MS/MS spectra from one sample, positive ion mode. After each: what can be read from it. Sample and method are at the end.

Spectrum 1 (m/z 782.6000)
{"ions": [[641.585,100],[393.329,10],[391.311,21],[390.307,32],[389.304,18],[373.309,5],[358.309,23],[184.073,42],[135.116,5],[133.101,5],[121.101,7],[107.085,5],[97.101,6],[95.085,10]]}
By mass alone: 135.116 C10H15+, 133.101 C10H13+, 121.101 C9H13+, 107.085 C8H11+, 97.101 C7H13+, 95.085 C7H11+. Elutes at 61.4 min.

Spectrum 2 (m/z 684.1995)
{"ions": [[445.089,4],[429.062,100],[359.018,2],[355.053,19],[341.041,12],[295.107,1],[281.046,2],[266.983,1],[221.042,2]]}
Likely siloxane background ion. This scan alone may not settle the call. Elutes at 61.9 min.

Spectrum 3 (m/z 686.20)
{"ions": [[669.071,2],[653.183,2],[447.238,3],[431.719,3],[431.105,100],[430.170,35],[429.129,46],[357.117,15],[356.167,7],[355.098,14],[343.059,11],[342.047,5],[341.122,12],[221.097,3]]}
Likely siloxane background ion. This scan alone may not settle the call. Elutes at 61.9 min.

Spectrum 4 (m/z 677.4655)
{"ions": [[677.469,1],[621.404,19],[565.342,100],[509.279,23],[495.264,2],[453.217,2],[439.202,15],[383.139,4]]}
Unassigned. Elutes at 62.3 min.

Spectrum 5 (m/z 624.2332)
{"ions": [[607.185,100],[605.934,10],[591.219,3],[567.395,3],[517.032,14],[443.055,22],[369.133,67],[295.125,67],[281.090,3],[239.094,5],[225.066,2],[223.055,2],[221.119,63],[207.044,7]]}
Likely siloxane background ion. This scan alone may not settle the call. Elutes at 62.4 min.

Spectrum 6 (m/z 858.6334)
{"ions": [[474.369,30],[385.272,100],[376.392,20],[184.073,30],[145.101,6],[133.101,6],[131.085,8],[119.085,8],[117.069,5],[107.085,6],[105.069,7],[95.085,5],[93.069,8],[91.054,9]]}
By mass alone: 145.101 C11H13+, 133.101 C10H13+, 131.085 C10H11+, 119.085 C9H11+, 117.069 C9H9+, 107.085 C8H11+, 105.069 C8H9+, 95.085 C7H11+, 93.069 C7H9+, 91.054 C7H7+. Elutes at 63.5 min.

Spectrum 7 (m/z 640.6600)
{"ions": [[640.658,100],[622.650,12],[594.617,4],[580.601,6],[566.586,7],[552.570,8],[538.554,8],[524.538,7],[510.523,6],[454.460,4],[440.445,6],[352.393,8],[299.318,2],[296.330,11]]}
Not annotated. Elutes at 63.8 min.

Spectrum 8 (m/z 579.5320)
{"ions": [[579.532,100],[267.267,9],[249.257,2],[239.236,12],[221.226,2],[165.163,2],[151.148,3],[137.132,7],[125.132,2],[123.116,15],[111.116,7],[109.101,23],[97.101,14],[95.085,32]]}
By mass alone: 165.163 C12H21+, 151.148 C11H19+, 137.132 C10H17+, 125.132 C9H17+, 123.116 C9H15+, 111.116 C8H15+, 109.101 C8H13+, 97.101 C7H13+, 95.085 C7H11+. Elutes at 64.2 min.

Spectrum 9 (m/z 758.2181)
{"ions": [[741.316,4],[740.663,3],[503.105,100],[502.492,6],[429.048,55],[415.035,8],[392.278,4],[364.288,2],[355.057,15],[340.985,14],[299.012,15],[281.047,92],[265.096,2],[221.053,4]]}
Likely siloxane background ion. This scan alone may not settle the call. Elutes at 64.4 min.

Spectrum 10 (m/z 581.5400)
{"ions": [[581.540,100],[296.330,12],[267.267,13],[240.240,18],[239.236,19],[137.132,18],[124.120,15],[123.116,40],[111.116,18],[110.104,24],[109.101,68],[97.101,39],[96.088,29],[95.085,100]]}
By mass alone: 137.132 C10H17+, 123.116 C9H15+, 111.116 C8H15+, 109.101 C8H13+, 97.101 C7H13+, 95.085 C7H11+. Elutes at 64.5 min.

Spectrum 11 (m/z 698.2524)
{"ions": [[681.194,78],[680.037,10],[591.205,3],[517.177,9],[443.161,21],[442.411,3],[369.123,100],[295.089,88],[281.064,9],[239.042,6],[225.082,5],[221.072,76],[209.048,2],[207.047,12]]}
Likely siloxane background ion. This scan alone may not settle the call. Elutes at 64.6 min.

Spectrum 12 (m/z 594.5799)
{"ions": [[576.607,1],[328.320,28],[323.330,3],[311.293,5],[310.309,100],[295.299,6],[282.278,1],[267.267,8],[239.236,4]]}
No confident match or formula. Elutes at 64.8 min.

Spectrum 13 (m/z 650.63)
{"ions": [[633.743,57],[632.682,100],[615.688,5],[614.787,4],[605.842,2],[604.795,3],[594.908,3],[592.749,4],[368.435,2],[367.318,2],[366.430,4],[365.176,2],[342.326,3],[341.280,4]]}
Likely inorganic or metal-containing ion. Elutes at 64.8 min.

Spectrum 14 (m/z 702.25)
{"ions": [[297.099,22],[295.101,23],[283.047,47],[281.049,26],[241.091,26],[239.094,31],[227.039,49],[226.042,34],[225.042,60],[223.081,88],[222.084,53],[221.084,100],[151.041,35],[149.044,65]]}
No annotation. Elutes at 64.9 min.

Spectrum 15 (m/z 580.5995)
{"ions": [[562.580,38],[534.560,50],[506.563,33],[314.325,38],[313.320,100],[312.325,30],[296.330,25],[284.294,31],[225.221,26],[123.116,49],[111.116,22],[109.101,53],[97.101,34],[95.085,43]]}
By mass alone: 123.116 C9H15+, 111.116 C8H15+, 109.101 C8H13+, 97.101 C7H13+, 95.085 C7H11+. Elutes at 65.3 min.

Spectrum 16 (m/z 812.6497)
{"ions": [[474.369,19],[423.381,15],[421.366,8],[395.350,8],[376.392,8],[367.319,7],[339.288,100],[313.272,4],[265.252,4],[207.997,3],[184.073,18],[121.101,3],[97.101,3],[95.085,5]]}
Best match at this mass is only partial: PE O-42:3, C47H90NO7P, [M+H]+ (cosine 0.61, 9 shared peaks). Elutes at 65.6 min.

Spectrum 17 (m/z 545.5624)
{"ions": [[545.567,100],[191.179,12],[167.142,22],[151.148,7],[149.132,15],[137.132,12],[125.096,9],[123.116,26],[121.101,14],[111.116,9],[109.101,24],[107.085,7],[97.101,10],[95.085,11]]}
By mass alone: 167.142 C11H19O+, 151.148 C11H19+, 149.132 C11H17+, 137.132 C10H17+, 125.096 C8H13O+, 123.116 C9H15+, 121.101 C9H13+, 111.116 C8H15+, 109.101 C8H13+, 107.085 C8H11+, 97.101 C7H13+, 95.085 C7H11+. Elutes at 65.7 min.

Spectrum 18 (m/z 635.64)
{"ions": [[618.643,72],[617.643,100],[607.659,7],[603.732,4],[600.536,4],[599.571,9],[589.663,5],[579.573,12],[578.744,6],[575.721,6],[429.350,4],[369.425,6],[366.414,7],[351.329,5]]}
Likely inorganic or metal-containing ion. Elutes at 65.9 min.

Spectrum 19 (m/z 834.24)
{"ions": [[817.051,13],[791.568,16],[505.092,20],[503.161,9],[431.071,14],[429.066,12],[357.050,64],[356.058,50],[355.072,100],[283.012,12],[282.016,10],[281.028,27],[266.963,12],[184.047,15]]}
Likely siloxane background ion. This scan alone may not settle the call. Elutes at 66.0 min.

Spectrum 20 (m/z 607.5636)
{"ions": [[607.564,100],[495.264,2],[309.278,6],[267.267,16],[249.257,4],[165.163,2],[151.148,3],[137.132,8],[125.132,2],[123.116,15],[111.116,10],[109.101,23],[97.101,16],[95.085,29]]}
By mass alone: 165.163 C12H21+, 151.148 C11H19+, 137.132 C10H17+, 125.132 C9H17+, 123.116 C9H15+, 111.116 C8H15+, 109.101 C8H13+, 97.101 C7H13+, 95.085 C7H11+. Elutes at 66.0 min.

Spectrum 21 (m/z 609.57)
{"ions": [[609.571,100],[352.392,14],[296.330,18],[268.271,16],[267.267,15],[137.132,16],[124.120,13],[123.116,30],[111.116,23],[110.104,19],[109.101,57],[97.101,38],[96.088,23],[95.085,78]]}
Ion formula probably C39H75O4+. What was isolated is the M+2 isotope of that ion. Elutes at 66.2 min.

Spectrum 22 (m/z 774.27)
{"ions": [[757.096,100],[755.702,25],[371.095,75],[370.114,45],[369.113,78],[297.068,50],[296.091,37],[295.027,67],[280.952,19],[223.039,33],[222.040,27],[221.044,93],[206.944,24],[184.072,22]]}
Likely siloxane background ion. This scan alone may not settle the call. Elutes at 66.3 min.

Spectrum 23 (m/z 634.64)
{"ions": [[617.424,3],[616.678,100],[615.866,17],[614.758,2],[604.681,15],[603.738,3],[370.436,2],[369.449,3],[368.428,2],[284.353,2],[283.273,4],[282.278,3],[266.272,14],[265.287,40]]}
Ion formula probably C42H82NO2+. What was isolated is the M+2 isotope of that ion. Elutes at 66.6 min.

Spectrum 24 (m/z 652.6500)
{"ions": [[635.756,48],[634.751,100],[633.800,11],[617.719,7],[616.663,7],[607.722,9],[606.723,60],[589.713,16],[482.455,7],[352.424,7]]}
Likely inorganic or metal-containing ion. Elutes at 66.6 min.

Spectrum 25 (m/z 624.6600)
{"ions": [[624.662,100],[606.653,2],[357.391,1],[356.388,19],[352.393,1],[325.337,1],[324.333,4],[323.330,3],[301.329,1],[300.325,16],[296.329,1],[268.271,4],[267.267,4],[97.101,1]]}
By mass alone: 97.101 C7H13+. Elutes at 66.7 min.

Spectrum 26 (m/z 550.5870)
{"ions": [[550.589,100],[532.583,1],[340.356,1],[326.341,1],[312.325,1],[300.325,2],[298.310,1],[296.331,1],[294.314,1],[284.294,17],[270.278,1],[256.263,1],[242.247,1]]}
Unassigned. Elutes at 67.1 min.

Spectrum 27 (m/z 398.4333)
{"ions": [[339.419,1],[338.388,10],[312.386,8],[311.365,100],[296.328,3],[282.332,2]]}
No confident match or formula. Elutes at 67.2 min.

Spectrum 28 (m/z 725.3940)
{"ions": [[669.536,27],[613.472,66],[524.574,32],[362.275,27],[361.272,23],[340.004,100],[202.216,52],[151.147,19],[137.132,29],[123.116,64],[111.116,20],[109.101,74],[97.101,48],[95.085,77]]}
By mass alone: 151.147 C11H19+, 137.132 C10H17+, 123.116 C9H15+, 111.116 C8H15+, 109.101 C8H13+, 97.101 C7H13+, 95.085 C7H11+. Elutes at 67.2 min.

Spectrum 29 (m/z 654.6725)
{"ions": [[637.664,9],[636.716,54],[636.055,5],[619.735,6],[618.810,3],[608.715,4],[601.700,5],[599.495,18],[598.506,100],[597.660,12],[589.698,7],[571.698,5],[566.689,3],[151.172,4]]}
Likely inorganic or metal-containing ion. Elutes at 67.4 min.

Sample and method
Source: Homo sapiens
Instrument: LTQ Orbitrap Velos
Treatment: icMERS-CoV infection
Material: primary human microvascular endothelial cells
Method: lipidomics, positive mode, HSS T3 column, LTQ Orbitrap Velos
Extract: MPLEx chloroform phase (lipids)
Time: 0 h
Dataset: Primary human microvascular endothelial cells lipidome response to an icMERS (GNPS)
Tags: omics, lipidomics, MERS-CoV
